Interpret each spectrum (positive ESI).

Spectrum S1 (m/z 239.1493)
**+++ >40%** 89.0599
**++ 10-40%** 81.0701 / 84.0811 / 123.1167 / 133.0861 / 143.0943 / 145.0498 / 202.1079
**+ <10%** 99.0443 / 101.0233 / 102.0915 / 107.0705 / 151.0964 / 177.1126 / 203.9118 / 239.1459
Fragments with one fitting formula: 133.0861 C6H13O3+, 107.0705 C4H11O3+, 102.0915 C5H12NO+, 89.0599 C4H9O2+, 84.0811 C5H10N+. Commonly read as 133.0861 (polyethylene glycol unit), 89.0599 (polyethylene glycol unit), though other structures fit. No formula scored well. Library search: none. Eluted at 466 s.

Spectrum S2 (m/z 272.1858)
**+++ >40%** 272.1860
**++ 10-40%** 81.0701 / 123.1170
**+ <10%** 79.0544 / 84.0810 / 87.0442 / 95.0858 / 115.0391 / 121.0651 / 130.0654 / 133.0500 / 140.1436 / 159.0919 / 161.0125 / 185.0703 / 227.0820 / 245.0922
Tentatively COC(=O)CCC(=O)OC1CC(C)(C)NC(C)(C)C1 or a related isomer (C14H25NO4, [M+H]+). Eluted at 467 s.
Assigned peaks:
- m/z 81.0701 C6H9+
- m/z 84.0810 C5H10N+
- m/z 95.0858 C7H11+
- m/z 115.0391 C5H7O3+
- m/z 123.1170 C9H15+
- m/z 133.0500 C5H9O4+
- m/z 140.1436 C9H18N+
- m/z 272.1860 C14H26NO4+ (precursor)
Ranked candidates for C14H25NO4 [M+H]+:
- 0.38 COC(=O)CCC(=O)OC1CC(C)(C)NC(C)(C)C1
- 0.37 CC1(C)CC(OC(=O)CCCC(=O)O)CC(C)(C)N1
- 0.25 other

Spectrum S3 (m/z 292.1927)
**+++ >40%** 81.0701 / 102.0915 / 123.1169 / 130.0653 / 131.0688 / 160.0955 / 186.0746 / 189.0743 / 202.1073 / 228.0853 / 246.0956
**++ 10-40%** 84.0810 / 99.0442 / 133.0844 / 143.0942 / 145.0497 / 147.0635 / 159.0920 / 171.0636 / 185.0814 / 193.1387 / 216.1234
Fragments with one fitting formula: 130.0653 C9H8N+, 123.1169 C9H15+, 102.0915 C5H12NO+, 99.0442 C5H7O2+, 84.0810 C5H10N+, 81.0701 C6H9+. Commonly read as 130.0653 (indole methylene), 84.0810 (lysine or pipecolate immonium), though other structures fit. No formula scored well. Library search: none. Eluted at 467 s.

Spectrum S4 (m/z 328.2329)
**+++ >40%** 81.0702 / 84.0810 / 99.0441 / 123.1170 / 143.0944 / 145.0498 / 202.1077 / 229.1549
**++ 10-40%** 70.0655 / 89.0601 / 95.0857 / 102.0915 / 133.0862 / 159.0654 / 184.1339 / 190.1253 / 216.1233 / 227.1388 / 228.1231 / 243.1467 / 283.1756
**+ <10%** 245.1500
Best ion formula, uncertain: C14H34NO7+. This scan alone may not settle the call. Eluted at 474 s.
Assigned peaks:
- m/z 81.0702 C6H9+
- m/z 89.0601 C4H9O2+
- m/z 95.0857 C7H11+
- m/z 99.0441 C5H7O2+
- m/z 123.1170 C9H15+
- m/z 133.0862 C6H13O3+
- m/z 145.0498 C6H9O4+
- m/z 159.0654 C7H11O4+
- m/z 283.1756 C12H27O7+

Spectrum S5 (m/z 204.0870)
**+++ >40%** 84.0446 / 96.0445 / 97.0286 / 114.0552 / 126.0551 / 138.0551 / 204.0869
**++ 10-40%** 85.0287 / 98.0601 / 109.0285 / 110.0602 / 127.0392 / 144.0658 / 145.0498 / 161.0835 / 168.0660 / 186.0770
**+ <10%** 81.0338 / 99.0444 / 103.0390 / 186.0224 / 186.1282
Likely N-acetylglucosamine, CC(=O)NC1C(O)OC(CO)C(O)C1O or a close isomer (C8H15NO6, [M+H-H2O]+). Eluted at 475 s.
Assigned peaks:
- m/z 81.0338 C5H5O+
- m/z 84.0446 C4H6NO+
- m/z 85.0287 C4H5O2+
- m/z 96.0445 C5H6NO+
- m/z 97.0286 C5H5O2+
- m/z 98.0601 C5H8NO+
- m/z 99.0444 C5H7O2+
- m/z 103.0390 C4H7O3+
- m/z 109.0285 C6H5O2+
- m/z 110.0602 C6H8NO+
- m/z 114.0552 C5H8NO2+
- m/z 126.0551 C6H8NO2+
- m/z 127.0392 C6H7O3+
- m/z 138.0551 C7H8NO2+
- m/z 144.0658 C6H10NO3+
- m/z 145.0498 C6H9O4+
- m/z 168.0660 C8H10NO3+
- m/z 186.0770 C8H12NO4+
- m/z 204.0869 C8H14NO5+ (precursor)
Ranked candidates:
- 0.37 N-acetylglucosamine, CC(=O)NC1C(O)OC(CO)C(O)C1O as [M+H-H2O]+
- 0.08 N-Acetyl-D-Mannosamine, CC(=O)NC(C=O)C(O)C(O)C(O)CO as [M+H-H2O]+
- 0.05 CC1=NC2C(O1)OC(CO)C(O)C2O as [M+H]+
- 0.03 CC(=O)NC1C(O)C(O)OC(CO)C1O as [M+H-H2O]+
- 0.47 other

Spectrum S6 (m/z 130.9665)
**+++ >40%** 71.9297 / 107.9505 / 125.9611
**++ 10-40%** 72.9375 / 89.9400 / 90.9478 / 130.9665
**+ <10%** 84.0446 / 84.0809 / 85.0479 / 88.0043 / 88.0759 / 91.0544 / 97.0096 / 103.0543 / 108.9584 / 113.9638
Likely inorganic or metal-containing ion. Eluted at 475 s.

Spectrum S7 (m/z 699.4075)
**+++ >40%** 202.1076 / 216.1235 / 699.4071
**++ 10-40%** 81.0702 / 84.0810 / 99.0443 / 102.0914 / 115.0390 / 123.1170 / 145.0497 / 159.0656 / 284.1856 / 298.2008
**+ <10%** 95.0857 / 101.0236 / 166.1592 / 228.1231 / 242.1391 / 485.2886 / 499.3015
Best ion formula, uncertain: C36H55N6O8+. This ion alone may not settle the call. Eluted at 476 s.
Assigned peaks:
- m/z 81.0702 C6H9+
- m/z 84.0810 C5H10N+
- m/z 99.0443 C5H7O2+
- m/z 102.0914 C5H12NO+
- m/z 115.0390 C5H7O3+
- m/z 123.1170 C9H15+
- m/z 145.0497 C6H9O4+
- m/z 159.0656 C7H11O4+
- m/z 202.1076 C9H16NO4+
- m/z 216.1235 C10H18NO4+
- m/z 228.1231 C11H18NO4+
- m/z 284.1856 C15H26NO4+
- m/z 699.4071 C36H55N6O8+ (precursor)

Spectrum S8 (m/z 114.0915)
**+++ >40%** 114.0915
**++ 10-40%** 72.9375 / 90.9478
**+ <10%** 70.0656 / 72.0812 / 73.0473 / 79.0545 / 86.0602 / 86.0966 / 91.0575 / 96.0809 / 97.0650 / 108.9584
Best ion formula, uncertain: C6H12NO+. Eluted at 476 s.

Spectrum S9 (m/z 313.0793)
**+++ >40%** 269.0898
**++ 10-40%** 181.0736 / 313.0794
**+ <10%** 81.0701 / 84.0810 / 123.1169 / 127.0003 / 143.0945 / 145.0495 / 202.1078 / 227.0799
Likely Malonyltryptophan, O=C(O)CC(=O)NC(Cc1c[nH]c2ccccc12)C(=O)O or a close isomer (C14H14N2O5, [M+Na]+). Eluted at 483 s.
Assigned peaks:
- m/z 81.0701 C6H9+
- m/z 84.0810 C5H10N+
- m/z 145.0495 C6H9O4+
- m/z 181.0736 C10H10N2Na+
- m/z 227.0799 C11H12N2NaO2+
- m/z 269.0898 C13H14N2NaO3+
- m/z 313.0794 C14H14N2NaO5+ (precursor)
Ranked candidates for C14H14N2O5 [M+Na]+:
- 0.30 Malonyltryptophan, O=C(O)CC(=O)NC(Cc1c[nH]c2ccccc12)C(=O)O
- 0.70 other

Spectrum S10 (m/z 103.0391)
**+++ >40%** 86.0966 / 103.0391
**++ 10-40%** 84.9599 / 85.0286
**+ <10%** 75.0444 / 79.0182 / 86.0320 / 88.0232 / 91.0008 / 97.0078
Losses from the precursor: H2O to 85.0286, CO to 75.0444. Fragments with one fitting formula: 85.0286 C4H5O2+, 75.0444 C3H7O2+. No formula scored well. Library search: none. Eluted at 484 s.

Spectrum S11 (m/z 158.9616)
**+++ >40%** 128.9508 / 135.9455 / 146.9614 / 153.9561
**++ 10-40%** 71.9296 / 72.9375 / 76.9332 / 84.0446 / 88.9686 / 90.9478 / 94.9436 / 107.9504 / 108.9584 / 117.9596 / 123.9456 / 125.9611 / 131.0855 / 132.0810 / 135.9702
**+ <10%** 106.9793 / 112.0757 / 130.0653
Likely inorganic or metal-containing ion. Eluted at 487 s.

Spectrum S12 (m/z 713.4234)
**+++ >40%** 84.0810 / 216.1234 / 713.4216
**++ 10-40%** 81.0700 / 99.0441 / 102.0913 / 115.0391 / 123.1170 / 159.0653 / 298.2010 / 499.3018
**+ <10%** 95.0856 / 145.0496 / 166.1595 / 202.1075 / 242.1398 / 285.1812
Best ion formula, uncertain: C36H61N2O12+. Eluted at 488 s.
Assigned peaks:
- m/z 81.0700 C6H9+
- m/z 84.0810 C5H10N+
- m/z 99.0441 C5H7O2+
- m/z 102.0913 C5H12NO+
- m/z 115.0391 C5H7O3+
- m/z 123.1170 C9H15+
- m/z 159.0653 C7H11O4+
- m/z 166.1595 C11H20N+
- m/z 202.1075 C9H16NO4+
- m/z 216.1234 C10H18NO4+
- m/z 242.1398 C12H20NO4+
- m/z 285.1812 C14H25N2O4+
- m/z 298.2010 C16H28NO4+
- m/z 499.3018 C25H43N2O8+
- m/z 713.4216 C36H61N2O12+ (precursor)

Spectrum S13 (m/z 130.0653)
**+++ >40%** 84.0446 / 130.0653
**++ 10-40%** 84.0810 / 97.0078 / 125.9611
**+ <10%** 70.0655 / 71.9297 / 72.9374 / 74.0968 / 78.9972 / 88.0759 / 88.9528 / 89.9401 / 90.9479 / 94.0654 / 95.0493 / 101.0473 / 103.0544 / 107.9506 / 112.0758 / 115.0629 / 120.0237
Best ion formula, uncertain: C9H8N+. Possibly formed in the source. Eluted at 488 s.

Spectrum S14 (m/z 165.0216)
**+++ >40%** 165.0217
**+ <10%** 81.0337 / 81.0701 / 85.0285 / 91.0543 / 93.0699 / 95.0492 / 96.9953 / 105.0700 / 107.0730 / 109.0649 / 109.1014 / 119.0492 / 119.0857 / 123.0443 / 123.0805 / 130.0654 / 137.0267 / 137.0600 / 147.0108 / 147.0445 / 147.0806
Losses from the precursor: H2O to 147.0108, CO to 137.0267. Fragments with one fitting formula: 85.0285 C4H5O2+. No formula scored well. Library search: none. Eluted at 489 s.

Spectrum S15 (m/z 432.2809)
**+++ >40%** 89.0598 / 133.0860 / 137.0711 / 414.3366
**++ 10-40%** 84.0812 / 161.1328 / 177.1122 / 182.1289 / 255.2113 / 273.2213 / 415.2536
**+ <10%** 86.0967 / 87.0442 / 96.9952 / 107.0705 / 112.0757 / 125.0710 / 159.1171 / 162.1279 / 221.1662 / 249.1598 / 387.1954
Tentatively Nonaethylene glycol, OCCOCCOCCOCCOCCOCCOCCOCCOCCO (C18H38O10, [M+NH4]+). Likely class: Organooxygen compounds. Eluted at 492 s.
Assigned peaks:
- m/z 87.0442 C4H7O2+
- m/z 89.0598 C4H9O2+
- m/z 107.0705 C4H11O3+
- m/z 133.0860 C6H13O3+
- m/z 159.1171 C12H15+
- m/z 161.1328 C12H17+
- m/z 177.1122 C8H17O4+
- m/z 415.2536 C18H39O10+
Ranked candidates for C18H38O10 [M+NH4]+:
- 0.64 Nonaethylene glycol, OCCOCCOCCOCCOCCOCCOCCOCCOCCO
- 0.36 other

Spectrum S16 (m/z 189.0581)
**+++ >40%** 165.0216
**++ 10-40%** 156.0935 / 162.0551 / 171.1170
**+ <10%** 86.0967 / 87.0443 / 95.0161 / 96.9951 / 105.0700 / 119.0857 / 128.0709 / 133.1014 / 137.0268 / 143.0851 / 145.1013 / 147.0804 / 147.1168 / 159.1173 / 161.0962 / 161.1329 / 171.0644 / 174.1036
No formula scored well. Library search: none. Eluted at 492 s.

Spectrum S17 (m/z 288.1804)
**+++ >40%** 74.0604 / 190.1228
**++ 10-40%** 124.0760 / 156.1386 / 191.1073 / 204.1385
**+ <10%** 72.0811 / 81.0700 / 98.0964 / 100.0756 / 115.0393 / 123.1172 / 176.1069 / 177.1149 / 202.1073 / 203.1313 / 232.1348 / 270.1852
Losses from the precursor: C5H8O4 to 156.1386. Tentative formulas, best first: C14H26NO5+ 0.81. Under C14H26NO5+: main product ions: 204.1385 C13H18NO+, 191.1073 C12H15O2+, 190.1228 C12H16NO+, 156.1386 C9H18NO+, 124.0760 C7H10NO+, 123.1172 C9H15+, 115.0393 C5H7O3+, 100.0756 C5H10NO+, 98.0964 C6H12N+, 81.0700 C6H9+, 74.0604 C3H8NO+, 72.0811 C4H10N+. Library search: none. Eluted at 493 s.

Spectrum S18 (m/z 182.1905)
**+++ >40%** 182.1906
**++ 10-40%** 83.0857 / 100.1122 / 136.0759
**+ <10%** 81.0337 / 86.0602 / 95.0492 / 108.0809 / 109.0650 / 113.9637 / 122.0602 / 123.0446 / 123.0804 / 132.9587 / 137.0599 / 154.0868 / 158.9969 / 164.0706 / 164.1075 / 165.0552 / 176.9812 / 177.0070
Composition C12H24N+; not identified further. Eluted at 495 s.

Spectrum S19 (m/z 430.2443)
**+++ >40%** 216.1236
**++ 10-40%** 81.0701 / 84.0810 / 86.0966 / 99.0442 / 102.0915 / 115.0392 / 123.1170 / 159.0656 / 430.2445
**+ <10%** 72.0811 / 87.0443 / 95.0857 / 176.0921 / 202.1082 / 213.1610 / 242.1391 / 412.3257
[M+H]+ of C21H35NO8, probably COC(=O)CCC(=O)OCCN1C(C)(C)CC(OC(=O)CCC(=O)OC)CC1(C)C. Likely class: Carboxylic acids and derivatives. Eluted at 497 s.
Assigned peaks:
- m/z 81.0701 C6H9+
- m/z 84.0810 C5H10N+ tetrahydropyridinium (piperidine type)
- m/z 86.0966 C5H12N+
- m/z 99.0442 C5H7O2+
- m/z 102.0915 C5H12NO+
- m/z 115.0392 C5H7O3+
- m/z 123.1170 C9H15+
- m/z 159.0656 C7H11O4+
- m/z 216.1236 C10H18NO4+
- m/z 242.1391 C12H20NO4+
- m/z 430.2445 C21H36NO8+ (precursor)
Ranked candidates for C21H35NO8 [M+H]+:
- 0.76 COC(=O)CCC(=O)OCCN1C(C)(C)CC(OC(=O)CCC(=O)OC)CC1(C)C
- 0.24 other

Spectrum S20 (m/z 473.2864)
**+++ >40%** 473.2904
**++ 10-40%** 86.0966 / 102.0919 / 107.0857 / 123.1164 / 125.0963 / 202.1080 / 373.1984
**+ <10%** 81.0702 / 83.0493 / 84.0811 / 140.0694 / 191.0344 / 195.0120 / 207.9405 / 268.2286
Tentative formulas, best first: C23H41N2O8+ 0.54. Under C23H41N2O8+: fragments: 373.1984 C17H29N2O7+, 268.2286 C16H30NO2+, 202.1080 C9H16NO4+, 191.0344 C10H7O4+, 125.0963 C8H13O+, 123.1164 C9H15+, 107.0857 C8H11+, 102.0919 C5H12NO+, 86.0966 C5H12N+, 84.0811 C5H10N+, 83.0493 C5H7O+, 81.0702 C6H9+. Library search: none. Eluted at 505 s.

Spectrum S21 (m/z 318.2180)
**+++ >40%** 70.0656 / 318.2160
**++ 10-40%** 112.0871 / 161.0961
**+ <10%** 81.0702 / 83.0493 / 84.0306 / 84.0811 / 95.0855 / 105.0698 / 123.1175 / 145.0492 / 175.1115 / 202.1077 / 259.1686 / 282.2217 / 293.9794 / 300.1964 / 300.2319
Tentative formulas, best first: C18H28N3O2+ 0.77; C16H33NO3P+ 0.10. Top candidate: [M+H]+ of C18H27N3O2. Under C18H28N3O2+: main product ions: 161.0961 C11H13O+, 123.1175 C9H15+, 112.0871 C5H10N3+, 105.0698 C8H9+, 84.0811 C5H10N+, 81.0702 C6H9+, 70.0656 C4H8N+. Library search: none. Eluted at 505 s.

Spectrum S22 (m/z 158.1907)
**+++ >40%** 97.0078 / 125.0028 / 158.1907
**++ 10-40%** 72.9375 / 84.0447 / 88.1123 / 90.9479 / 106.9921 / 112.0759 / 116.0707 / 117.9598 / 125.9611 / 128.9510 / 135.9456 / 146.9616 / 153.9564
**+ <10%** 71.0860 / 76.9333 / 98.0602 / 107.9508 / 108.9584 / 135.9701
Composition C10H24N+; not identified further. This scan alone may not settle the call. Some main peaks are unassigned, so the spectrum may be mixed. Eluted at 507 s.

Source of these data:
Organism listed for the study: Solanum lycopersicum
Acquired on: Q Exactive
Method: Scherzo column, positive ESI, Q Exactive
Material: soil
Extract: methanol-water (1:1)
Project: Tomato Endophyte Positive Mode
